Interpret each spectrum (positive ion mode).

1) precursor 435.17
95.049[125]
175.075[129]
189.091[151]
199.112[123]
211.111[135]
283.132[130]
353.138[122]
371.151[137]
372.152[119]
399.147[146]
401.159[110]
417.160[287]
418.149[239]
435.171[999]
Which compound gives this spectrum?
No confident formula. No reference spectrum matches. RT 4.5 min.

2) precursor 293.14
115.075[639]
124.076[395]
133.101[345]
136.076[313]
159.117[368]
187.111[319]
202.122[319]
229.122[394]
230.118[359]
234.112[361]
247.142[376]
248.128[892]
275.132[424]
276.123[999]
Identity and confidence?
Likely calcium adduct ion: CaC13H23N3O2+. Estimated probability 0.52. RT 4.4 min.

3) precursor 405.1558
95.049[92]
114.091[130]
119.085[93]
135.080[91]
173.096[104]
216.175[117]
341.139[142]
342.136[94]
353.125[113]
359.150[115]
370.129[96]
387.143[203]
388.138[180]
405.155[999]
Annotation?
Fragments with one fitting formula: 119.085 C9H11+. No confident formula. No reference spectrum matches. RT 4.5 min.

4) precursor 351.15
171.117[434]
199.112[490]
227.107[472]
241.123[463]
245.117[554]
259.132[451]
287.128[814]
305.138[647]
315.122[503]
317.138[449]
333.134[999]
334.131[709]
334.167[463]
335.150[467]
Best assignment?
Likely calcium adduct ion: CaC14H31O5S+. Estimated probability 0.57. RT 4.8 min.

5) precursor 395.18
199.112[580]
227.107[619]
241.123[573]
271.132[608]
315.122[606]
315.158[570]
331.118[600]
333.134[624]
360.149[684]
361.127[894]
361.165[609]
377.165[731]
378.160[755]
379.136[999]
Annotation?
Likely calcium adduct ion: CaC13H34NO8Na+. Estimated probability 0.61. RT 4.7 min.

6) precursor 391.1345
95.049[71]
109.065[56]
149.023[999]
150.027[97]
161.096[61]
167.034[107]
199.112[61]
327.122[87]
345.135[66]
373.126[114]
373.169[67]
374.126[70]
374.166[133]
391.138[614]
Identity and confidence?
Fragments with one fitting formula: 109.065 C7H9O+. No confident formula. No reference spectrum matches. RT 4.6 min.

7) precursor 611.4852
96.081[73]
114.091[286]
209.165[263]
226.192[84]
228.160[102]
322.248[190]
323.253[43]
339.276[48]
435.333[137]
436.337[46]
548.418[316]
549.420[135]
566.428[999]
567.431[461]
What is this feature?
Fragments with one fitting formula: 96.081 C6H10N+. No confident formula. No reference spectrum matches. RT 4.7 min.

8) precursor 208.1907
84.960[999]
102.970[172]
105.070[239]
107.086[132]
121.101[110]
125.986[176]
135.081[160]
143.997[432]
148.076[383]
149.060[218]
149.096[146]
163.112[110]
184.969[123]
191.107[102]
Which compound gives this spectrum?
Reads as inorganic or metal-containing ion. A better scan would help confirm this. Estimated probability 0.77. RT 4.7 min.

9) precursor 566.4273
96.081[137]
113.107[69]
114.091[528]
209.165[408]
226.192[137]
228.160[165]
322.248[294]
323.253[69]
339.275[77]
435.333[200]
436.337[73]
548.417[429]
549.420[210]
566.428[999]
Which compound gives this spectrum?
Fragments with one fitting formula: 113.107 C6H13N2+, 96.081 C6H10N+. No confident formula. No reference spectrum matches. RT 4.6 min.

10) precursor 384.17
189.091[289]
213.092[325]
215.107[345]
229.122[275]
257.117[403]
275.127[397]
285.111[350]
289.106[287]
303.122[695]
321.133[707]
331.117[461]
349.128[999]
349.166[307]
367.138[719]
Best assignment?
Likely calcium adduct ion: CaC18H29N2O3Na+. Estimated probability 0.63. RT 4.4 min.

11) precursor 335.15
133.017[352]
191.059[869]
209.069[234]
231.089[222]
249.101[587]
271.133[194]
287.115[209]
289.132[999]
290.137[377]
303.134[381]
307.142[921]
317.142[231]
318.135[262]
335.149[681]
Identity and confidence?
No confident formula. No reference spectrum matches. RT 4.6 min.

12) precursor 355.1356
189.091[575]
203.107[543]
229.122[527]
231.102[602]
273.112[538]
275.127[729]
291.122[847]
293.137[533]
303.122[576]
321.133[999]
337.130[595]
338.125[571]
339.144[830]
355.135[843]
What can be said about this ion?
Likely calcium adduct ion: CaC15H27N2O3S+. Estimated probability 0.59. RT 4.5 min.

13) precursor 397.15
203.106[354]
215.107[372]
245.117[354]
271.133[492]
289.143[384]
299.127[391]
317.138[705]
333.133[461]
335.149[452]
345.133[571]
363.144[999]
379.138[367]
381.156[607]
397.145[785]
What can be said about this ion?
Reads as metal adduct ion. Estimated probability 0.77. RT 4.5 min.

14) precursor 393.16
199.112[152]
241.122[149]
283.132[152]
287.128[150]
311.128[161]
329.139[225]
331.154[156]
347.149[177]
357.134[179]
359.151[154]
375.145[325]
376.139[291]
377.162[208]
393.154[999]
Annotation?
Reads as metal adduct ion. Estimated probability 0.64. RT 4.7 min.

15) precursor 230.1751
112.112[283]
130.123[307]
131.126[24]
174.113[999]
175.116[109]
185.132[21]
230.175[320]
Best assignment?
Fragments with one fitting formula: 112.112 C7H14N+. No confident formula. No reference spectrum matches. RT 4.7 min.

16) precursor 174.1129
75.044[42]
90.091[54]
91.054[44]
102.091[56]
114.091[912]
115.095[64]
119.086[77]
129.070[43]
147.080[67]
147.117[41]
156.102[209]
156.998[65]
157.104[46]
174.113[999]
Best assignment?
Fragments with one fitting formula: 90.091 C4H12NO+. No confident formula. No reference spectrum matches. RT 4.6 min.

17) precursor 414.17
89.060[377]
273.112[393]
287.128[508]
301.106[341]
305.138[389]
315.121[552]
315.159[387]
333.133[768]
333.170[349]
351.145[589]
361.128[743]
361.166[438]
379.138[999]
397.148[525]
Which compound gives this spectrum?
Reads as metal adduct ion. Estimated probability 0.71. RT 4.8 min.

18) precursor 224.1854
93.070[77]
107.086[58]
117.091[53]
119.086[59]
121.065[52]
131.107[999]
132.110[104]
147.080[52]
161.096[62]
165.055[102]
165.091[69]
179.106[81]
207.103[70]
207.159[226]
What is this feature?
No confident formula. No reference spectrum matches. RT 4.6 min.

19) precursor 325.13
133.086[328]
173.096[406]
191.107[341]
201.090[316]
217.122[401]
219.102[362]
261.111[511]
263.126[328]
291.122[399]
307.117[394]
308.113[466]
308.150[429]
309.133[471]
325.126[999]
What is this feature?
Likely calcium adduct ion: CaC13H26O5Na+. Estimated probability 0.65. RT 4.5 min.

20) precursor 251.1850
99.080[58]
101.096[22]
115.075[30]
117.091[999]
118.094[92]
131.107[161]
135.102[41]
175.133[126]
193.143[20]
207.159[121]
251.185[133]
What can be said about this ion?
No confident formula. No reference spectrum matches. RT 4.5 min.

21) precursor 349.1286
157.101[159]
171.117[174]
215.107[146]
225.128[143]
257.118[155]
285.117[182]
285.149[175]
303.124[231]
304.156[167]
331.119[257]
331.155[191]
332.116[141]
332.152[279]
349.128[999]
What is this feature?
Likely calcium adduct ion: CaC16H22N4ONa+. Estimated probability 0.56. RT 4.6 min.

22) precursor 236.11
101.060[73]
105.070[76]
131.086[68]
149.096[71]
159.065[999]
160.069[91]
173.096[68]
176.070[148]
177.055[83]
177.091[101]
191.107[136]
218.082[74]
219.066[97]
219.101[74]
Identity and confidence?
Fragments with one fitting formula: 131.086 C10H11+, 105.070 C8H9+. No confident formula. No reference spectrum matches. RT 4.8 min.

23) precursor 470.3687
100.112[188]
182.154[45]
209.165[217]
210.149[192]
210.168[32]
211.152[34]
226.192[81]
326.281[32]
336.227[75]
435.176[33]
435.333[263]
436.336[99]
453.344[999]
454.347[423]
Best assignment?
Fragments with one fitting formula: 100.112 C6H14N+. No confident formula. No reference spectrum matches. RT 4.5 min.

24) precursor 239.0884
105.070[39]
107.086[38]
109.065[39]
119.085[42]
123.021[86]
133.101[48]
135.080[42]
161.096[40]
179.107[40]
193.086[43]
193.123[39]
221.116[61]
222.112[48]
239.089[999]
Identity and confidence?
Fragments with one fitting formula: 107.086 C8H11+. No confident formula. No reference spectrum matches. RT 4.5 min.

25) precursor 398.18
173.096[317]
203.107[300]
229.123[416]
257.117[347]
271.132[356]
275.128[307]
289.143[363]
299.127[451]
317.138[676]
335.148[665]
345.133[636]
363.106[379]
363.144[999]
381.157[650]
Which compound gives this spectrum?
No confident formula. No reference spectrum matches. RT 4.6 min.

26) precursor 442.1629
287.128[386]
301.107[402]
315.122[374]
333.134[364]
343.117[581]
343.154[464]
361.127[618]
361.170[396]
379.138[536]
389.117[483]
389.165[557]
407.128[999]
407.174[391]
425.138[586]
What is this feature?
No confident formula. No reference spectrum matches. RT 4.5 min.

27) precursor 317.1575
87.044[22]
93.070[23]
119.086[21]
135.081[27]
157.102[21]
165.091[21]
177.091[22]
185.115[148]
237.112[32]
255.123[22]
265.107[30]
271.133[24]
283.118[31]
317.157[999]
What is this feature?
Fragments with one fitting formula: 157.102 C12H13+, 119.086 C9H11+, 93.070 C7H9+, 87.044 C4H7O2+. No confident formula. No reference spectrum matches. RT 4.5 min.

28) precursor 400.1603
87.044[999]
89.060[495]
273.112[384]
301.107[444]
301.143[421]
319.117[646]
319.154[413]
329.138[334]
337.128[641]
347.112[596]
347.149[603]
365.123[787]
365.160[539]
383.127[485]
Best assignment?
Fragments with one fitting formula: 89.060 C4H9O2+, 87.044 C4H7O2+. No confident formula. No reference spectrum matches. RT 4.5 min.

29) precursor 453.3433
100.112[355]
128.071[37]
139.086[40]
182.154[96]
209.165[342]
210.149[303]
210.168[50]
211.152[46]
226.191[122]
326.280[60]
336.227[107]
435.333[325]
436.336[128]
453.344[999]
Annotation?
Fragments with one fitting formula: 100.112 C6H14N+. No confident formula. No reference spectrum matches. RT 4.6 min.

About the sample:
Source given for the study: environmental samples
Acquired on: Q Exactive
Preparation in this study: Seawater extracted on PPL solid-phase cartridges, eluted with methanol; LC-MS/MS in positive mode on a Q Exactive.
Extract: PPL solid-phase extraction
Method: positive mode
Material: seawater dissolved organic matter
Dataset: Marine DOM Hawaii K-Bay Survey
